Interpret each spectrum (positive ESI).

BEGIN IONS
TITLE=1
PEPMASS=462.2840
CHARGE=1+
444.0262 4
427.2469 10 C26H35O5+
402.9606 5
392.2849 5
391.2803 9
371.1841 37
348.2581 5
347.2551 10
329.1741 35 C20H25O4+
315.1969 6
315.1224 17
301.1795 5 C19H25O3+
287.1633 8 C18H23O3+
285.1857 4 C19H25O2+
273.1117 100 C16H17O4+
259.1325 18 C16H19O3+
247.1324 20 C15H19O3+
221.1170 9 C13H17O3+
217.0490 37 C12H9O4+
203.0697 5 C12H11O3+
191.0699 44 C11H11O3+
173.0594 11 C11H9O2+
135.0803 4 C9H11O+
133.0647 4 C9H9O+
120.0885 6
119.0853 16 C9H11+
END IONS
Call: Tentative composition C26H40NO6+. RT 13.5 min.

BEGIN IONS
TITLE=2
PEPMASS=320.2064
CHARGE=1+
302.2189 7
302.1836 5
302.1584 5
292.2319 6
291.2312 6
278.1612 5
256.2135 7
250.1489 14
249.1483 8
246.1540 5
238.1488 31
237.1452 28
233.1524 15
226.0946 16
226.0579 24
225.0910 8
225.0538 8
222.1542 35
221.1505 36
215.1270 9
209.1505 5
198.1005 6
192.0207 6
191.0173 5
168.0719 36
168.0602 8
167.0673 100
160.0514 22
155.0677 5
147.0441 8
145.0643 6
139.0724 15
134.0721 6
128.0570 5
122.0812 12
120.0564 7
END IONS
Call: Tentative composition C15H30NO6+. The call may need more than this one scan. RT 12.1 min.

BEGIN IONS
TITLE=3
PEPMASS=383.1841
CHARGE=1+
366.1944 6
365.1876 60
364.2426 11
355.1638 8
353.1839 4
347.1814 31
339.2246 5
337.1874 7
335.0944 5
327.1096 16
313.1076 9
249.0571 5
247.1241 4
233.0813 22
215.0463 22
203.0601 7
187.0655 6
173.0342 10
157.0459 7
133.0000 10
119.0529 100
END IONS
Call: Tentative composition C23H27O5+. Some main peaks are unassigned, so the spectrum may be mixed. RT 13.0 min.

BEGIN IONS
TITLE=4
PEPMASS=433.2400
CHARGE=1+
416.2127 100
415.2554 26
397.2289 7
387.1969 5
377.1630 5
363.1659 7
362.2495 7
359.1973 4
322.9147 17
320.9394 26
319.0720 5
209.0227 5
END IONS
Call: Precursor loses NH3 to 416.2127. No confident formula. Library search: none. RT 11.8 min.

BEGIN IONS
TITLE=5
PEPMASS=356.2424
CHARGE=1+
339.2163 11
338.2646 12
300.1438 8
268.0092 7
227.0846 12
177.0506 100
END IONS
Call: Composition C19H34NO5+; not identified further. Some main peaks are unassigned, so the spectrum may be mixed. RT 14.7 min.

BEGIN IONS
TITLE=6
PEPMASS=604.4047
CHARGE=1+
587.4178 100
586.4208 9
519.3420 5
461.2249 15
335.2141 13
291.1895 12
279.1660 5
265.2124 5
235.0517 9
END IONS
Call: Tentative composition C31H58NO10+. A better scan would help confirm this. Some main peaks are unassigned, so the spectrum may be mixed. RT 17.3 min.

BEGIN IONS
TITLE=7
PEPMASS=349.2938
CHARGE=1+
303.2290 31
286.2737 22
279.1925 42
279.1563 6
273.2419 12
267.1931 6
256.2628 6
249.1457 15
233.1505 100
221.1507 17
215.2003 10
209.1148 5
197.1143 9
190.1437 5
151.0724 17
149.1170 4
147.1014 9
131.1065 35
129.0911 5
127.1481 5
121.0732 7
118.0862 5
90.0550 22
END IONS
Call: Low-mass fragments fit 131.1065 C7H15O2+, 118.0862 C5H12NO2+, 90.0550 C3H8NO2+. No confident formula. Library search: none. RT 14.2 min.

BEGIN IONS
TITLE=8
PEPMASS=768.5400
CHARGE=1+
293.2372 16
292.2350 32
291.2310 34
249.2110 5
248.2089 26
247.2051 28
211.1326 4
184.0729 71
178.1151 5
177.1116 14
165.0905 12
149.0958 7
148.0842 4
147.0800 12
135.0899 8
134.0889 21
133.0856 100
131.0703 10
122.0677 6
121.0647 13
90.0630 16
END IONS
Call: Low-mass fragments fit 131.0703 C6H11O3+, 121.0647 C8H9O+. No confident formula. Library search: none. RT 14.5 min.

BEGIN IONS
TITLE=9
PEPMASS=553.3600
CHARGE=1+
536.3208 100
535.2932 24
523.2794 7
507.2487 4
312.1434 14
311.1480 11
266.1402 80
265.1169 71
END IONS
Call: Formula candidates: C26H54N2O8P+ 0.18. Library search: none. RT 11.8 min.

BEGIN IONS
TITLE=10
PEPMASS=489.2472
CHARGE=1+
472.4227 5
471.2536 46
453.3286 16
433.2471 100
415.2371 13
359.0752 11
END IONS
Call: Tentative composition C27H37O8+. This ion alone may not settle the call. Some main peaks are unassigned, so the spectrum may be mixed. RT 19.5 min.

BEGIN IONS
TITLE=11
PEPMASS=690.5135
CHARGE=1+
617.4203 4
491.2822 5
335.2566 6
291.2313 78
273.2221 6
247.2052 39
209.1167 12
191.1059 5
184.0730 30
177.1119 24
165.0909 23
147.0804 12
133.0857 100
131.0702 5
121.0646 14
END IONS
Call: Formula candidates: C37H72NO10+ 0.76. If C37H72NO10+: main product ions: 491.2822 C24H43O10+, 335.2566 C21H35O3+, 291.2313 C19H31O2+, 273.2221 C19H29O+, 247.2052 C17H27O+, 209.1167 C12H17O3+, 191.1059 C12H15O2+, 165.0909 C10H13O2+, 147.0804 C10H11O+, 131.0702 C6H11O3+, 121.0646 C8H9O+. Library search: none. RT 18.7 min.

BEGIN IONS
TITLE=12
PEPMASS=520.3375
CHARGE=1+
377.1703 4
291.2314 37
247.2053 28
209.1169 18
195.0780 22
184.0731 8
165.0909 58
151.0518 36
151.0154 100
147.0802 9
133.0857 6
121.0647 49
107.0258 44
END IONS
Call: Formula candidates: C26H51NO7P+ 0.65. Top candidate: [M+H]+ of C26H50NO7P. If C26H51NO7P+: fragments: 377.1703 C17H30O7P+, 291.2314 C19H31O2+, 247.2053 C17H27O+, 209.1169 C12H17O3+, 195.0780 C7H16O4P+, 184.0731 C5H15NO4P+, 165.0909 C10H13O2+, 151.0518 C5H12O3P+, 151.0154 C4H8O4P+, 147.0802 C10H11O+, 121.0647 C8H9O+. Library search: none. RT 18.8 min.

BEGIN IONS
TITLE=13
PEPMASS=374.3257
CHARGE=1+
356.3162 96 C21H42NO3+
341.9776 6
338.3049 41 C21H40NO2+
328.2838 24 C19H38NO3+
326.3032 10 C20H40NO2+
310.2734 100 C19H36NO2+
298.3109 18 C19H40NO+
294.3148 30 C20H40N+
288.2872 9
288.0061 9
284.2944 67 C18H38NO+
271.2806 17
270.2796 13 C17H36NO+
266.2835 49 C18H36N+
255.2315 10 C16H31O2+
254.2841 10 C17H36N+
253.0616 6
249.2568 13 C18H33+
226.1809 7
142.0863 21 C7H12NO2+
137.1323 13 C10H17+
132.0653 86 C5H10NO3+
130.0944 12
129.0909 26 C7H13O2+
123.1166 36 C9H15+
118.0862 17 C5H12NO2+
116.0703 12 C5H10NO2+
115.0750 15 C6H11O2+
114.0541 9 C5H8NO2+
111.1166 14 C8H15+
109.1010 77 C8H13+
104.0335 14 C3H6NO3+
102.0550 26 C4H8NO2+
97.1011 34 C7H13+
95.0854 95 C7H11+
90.0549 99 C3H8NO2+
END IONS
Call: Likely the lipid Cer 21:0;O3 (C21H43NO4, [M+H]+). RT 23.1 min.

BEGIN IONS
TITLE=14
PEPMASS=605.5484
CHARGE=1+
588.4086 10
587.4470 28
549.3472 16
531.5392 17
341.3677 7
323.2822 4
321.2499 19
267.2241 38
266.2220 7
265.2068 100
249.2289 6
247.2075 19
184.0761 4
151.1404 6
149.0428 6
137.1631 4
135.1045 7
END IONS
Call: Composition C39H73O4+; not identified further. A better scan would help confirm this. Some main peaks are unassigned, so the spectrum may be mixed. RT 25.1 min.

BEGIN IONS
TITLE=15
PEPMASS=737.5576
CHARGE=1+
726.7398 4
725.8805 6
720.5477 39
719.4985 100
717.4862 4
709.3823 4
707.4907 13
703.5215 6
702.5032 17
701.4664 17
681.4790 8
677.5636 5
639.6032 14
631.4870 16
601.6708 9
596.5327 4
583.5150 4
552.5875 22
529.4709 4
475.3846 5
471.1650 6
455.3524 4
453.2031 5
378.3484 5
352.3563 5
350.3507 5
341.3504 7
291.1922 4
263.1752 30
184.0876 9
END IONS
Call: Tentative composition C42H78N2O6P+. A better scan would help confirm this. Some main peaks are unassigned, so the spectrum may be mixed. RT 24.0 min.

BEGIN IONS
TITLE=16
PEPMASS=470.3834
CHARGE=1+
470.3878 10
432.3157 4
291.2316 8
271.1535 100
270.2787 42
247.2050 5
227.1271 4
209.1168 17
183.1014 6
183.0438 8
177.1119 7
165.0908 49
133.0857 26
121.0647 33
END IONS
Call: Formula candidates: C27H52NO5+ 0.82. If C27H52NO5+: assigned ions: 271.1535 C14H23O5+, 270.2787 C17H36NO+, 247.2050 C17H27O+, 227.1271 C12H19O4+, 209.1168 C12H17O3+, 183.1014 C10H15O3+, 165.0908 C10H13O2+, 121.0647 C8H9O+. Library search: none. RT 21.8 min.

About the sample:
Sample origin: Homo sapiens
Instrument: LTQ Orbitrap Velos
Preparation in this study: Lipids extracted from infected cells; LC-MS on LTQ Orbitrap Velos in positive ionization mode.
Strain: 2B4
Dose: MOI 5
Method: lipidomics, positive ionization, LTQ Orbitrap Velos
Material: cells
Time: 36 h post-infection
Treatment: icSARS-CoV infection
Study: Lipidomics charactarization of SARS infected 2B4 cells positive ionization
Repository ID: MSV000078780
